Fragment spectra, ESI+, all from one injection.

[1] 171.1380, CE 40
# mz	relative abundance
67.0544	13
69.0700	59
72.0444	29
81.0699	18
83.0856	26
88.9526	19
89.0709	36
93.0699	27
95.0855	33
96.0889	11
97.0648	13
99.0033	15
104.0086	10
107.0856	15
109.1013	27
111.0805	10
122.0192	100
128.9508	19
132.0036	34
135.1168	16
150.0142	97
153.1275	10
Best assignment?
Likely formula C10H18O2 ([M+H]+, ion C10H19O2+). Some main peaks are unassigned, so the spectrum may be mixed. The spectrum may be mixed. tR 468 s.

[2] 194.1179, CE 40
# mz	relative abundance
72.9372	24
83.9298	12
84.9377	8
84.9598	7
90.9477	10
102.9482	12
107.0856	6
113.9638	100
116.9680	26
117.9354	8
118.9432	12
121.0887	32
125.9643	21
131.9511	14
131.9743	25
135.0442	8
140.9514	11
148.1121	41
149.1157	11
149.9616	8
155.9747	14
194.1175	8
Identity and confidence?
Losses from the precursor: CH2O2 to 148.1121. Small ions: 148.1121 C10H14N+, 107.0856 C8H11+. No formula scored well. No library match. The spectrum may be mixed. tR 471 s.

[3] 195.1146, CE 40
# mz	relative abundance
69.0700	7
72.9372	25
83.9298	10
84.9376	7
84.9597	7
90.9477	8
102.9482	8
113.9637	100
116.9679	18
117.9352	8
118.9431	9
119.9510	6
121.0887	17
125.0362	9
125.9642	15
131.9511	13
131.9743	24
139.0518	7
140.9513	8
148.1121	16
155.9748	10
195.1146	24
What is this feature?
Tentative composition C8H20O3P+. The call may need more than this one scan. Some main peaks are unassigned, so the spectrum may be mixed. tR 470 s.

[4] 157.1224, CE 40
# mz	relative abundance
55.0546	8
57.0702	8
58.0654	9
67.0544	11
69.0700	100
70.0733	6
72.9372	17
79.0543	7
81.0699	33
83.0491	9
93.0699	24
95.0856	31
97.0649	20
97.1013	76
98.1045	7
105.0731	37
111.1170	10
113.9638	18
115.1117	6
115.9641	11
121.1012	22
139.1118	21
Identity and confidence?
Likely formula C9H16O2 ([M+H]+, ion C9H17O2+). Class: Lactones. tR 465 s.
Structure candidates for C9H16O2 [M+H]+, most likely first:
- 0.28 Delta-nonalactone, CCCCC1CCCC(=O)O1
- 0.14 -Nonanolactone, CCCCCC1CCC(=O)O1
- 0.05 3-Methyl-4-octanolide, CCCCC1OC(=O)CC1C
- 0.03 4-Hydroxynonenal, CCCCCC(O)C=CC=O
- 0.50 other
Peak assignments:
- m/z 139.1118 C9H15O+ (H2O lost)
- m/z 121.1012 C9H13+ (2 H2O lost)
- m/z 115.1117 C7H15O+ (C2H2O lost)
- m/z 111.1170 C8H15+ (CH2O2 lost)
- m/z 97.1013 C7H13+ (C2H4O2 lost)
- m/z 97.0649 C6H9O+ (C3H8O lost)
- m/z 95.0856 C7H11+ (C2H6O2 lost)
- m/z 93.0699 C7H9+ (C2H8O2 lost)
- m/z 83.0491 C5H7O+ (C4H10O lost)
- m/z 81.0699 C6H9+ (C3H8O2 lost)
- m/z 79.0543 C6H7+ (C3H10O2 lost)
- m/z 69.0700 C5H9+ (C4H8O2 lost)
- m/z 67.0544 C5H7+ (C4H10O2 lost)
- m/z 57.0702 C4H9+
- m/z 55.0546 C4H7+

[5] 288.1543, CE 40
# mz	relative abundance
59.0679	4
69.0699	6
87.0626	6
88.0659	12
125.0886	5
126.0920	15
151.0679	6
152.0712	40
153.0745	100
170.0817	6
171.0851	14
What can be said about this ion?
Small ions: 170.0817 C8H12NO3+, 69.0699 C5H9+. No formula scored well. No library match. tR 466 s.

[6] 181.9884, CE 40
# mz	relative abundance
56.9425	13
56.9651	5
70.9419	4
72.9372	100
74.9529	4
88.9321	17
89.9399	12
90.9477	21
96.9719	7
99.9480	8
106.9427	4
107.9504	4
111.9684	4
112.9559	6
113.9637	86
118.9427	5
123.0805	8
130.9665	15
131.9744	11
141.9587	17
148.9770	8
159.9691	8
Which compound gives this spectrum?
Likely inorganic or metal-containing ion. tR 470 s.

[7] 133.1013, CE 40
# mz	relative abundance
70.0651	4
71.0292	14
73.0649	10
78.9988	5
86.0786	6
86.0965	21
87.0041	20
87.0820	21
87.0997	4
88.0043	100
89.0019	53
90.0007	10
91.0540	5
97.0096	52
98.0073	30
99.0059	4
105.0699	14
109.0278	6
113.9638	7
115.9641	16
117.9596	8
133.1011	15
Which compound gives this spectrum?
Small ions: 105.0699 C8H9+. No formula scored well. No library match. The spectrum may be mixed. tR 464 s.

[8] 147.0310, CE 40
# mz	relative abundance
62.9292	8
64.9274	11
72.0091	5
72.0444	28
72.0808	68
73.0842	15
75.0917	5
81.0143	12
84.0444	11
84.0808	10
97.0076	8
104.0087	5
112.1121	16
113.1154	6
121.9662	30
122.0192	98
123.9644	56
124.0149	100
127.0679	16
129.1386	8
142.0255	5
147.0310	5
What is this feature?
Small ions: 84.0444 C4H6NO+, 72.0444 C3H6NO+. No formula scored well. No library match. The spectrum may be mixed. tR 467 s.

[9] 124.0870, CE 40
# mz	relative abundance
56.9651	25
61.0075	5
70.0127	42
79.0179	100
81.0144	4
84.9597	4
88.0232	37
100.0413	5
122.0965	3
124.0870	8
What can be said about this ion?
Composition C6H10N3+; not identified further. Another ion of the same compound would help confirm this. The spectrum may be mixed. tR 469 s.

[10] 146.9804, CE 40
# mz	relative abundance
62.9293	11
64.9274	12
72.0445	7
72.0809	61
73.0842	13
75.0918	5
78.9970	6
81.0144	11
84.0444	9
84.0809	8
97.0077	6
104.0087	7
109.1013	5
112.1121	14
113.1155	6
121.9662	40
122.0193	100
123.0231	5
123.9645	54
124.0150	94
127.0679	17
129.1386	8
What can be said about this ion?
No formula scored well. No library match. The spectrum may be mixed. tR 470 s.

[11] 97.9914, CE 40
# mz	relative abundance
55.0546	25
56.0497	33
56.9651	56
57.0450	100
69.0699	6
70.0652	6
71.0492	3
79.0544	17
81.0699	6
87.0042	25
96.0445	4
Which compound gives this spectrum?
No formula scored well. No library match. The spectrum may be mixed. tR 468 s.

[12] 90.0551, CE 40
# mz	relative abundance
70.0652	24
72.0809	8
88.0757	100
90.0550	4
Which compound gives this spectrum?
No formula scored well. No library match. The spectrum may be mixed. tR 464 s.

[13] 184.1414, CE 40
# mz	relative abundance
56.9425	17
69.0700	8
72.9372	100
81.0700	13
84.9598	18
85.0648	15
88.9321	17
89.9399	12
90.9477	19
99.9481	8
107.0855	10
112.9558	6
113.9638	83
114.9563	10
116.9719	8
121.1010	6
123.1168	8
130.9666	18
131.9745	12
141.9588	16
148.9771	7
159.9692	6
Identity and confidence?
No formula scored well. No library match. The spectrum may be mixed. tR 464 s.

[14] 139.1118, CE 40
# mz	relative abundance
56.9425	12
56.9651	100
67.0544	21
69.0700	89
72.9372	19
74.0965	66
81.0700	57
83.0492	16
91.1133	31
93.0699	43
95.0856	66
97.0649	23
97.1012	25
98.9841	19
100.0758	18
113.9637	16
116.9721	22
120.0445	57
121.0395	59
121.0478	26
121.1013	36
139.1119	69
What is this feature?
Composition C9H15O+; not identified further. The spectrum may be mixed. tR 465 s.

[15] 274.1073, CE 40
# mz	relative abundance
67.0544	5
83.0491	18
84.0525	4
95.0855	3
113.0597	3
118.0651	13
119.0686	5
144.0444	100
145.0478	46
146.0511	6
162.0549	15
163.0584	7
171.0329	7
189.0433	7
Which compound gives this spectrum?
Small ions: 118.0651 C8H8N+, 83.0491 C5H7O+. No formula scored well. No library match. tR 466 s.

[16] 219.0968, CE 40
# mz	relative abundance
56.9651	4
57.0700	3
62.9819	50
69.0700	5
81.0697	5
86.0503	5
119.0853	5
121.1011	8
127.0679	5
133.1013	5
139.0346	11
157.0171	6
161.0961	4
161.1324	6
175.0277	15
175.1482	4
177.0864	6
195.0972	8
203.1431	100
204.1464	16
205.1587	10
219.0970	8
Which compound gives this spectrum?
Small ions: 119.0853 C9H11+. No formula scored well. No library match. tR 466 s.

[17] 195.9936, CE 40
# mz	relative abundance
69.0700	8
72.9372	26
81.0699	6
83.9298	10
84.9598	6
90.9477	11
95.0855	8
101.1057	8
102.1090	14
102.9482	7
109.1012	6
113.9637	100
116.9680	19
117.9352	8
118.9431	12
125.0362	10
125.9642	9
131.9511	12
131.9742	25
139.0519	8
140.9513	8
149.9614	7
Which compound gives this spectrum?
Likely inorganic or metal-containing ion. tR 469 s.

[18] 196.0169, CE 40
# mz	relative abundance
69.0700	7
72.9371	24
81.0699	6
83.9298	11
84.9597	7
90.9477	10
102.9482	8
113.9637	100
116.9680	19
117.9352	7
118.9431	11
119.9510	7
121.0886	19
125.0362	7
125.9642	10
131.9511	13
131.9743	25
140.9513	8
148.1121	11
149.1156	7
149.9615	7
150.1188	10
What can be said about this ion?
No formula scored well. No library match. The spectrum may be mixed. tR 470 s.

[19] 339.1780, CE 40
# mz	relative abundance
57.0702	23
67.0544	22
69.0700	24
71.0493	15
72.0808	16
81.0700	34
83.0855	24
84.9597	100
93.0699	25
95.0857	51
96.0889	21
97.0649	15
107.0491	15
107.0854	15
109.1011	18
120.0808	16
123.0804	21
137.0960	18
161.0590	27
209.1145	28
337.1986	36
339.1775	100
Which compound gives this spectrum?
Small ions: 137.0960 C9H13O+, 123.0804 C8H11O+, 120.0808 C8H10N+, 109.1011 C8H13+, 107.0854 C8H11+, 107.0491 C7H7O+, 97.0649 C6H9O+, 95.0857 C7H11+, 93.0699 C7H9+, 83.0855 C6H11+, 81.0700 C6H9+, 72.0808 C4H10N+, 71.0493 C4H7O+, 69.0700 C5H9+, 67.0544 C5H7+, 57.0702 C4H9+. Commonly read as 120.0808 (phenylalanine immonium), though other structures fit. No formula scored well. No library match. tR 469 s.

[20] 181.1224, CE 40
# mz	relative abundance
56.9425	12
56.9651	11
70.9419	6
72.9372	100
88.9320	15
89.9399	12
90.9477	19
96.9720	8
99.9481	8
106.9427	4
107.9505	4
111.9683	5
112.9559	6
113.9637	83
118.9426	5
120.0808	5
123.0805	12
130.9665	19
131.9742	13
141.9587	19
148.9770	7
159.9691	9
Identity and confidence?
Likely inorganic or metal-containing ion. The spectrum may be mixed. tR 469 s.

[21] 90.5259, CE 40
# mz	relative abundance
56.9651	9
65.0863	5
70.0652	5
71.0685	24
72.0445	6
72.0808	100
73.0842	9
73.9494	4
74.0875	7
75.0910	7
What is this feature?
No formula scored well. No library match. The spectrum may be mixed. tR 470 s.

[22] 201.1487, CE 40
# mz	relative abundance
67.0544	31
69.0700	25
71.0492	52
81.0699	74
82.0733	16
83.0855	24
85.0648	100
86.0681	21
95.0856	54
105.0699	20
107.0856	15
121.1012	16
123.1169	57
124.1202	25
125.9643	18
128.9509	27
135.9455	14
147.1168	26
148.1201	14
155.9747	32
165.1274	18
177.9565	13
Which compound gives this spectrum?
Losses from the precursor: 2 H2O to 165.1274, 3 H2O to 147.1168. Small ions: 123.1169 C9H15+, 95.0856 C7H11+, 85.0648 C5H9O+, 83.0855 C6H11+, 81.0699 C6H9+, 71.0492 C4H7O+, 69.0700 C5H9+, 67.0544 C5H7+. No formula scored well. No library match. tR 464 s.

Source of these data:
Organism: Caenorhabditis elegans
Sample metadata: treatment: heat shock; extract: Unfractionated; method: positive mode
Title: Heatshock response of C. elegans using IROA (II)
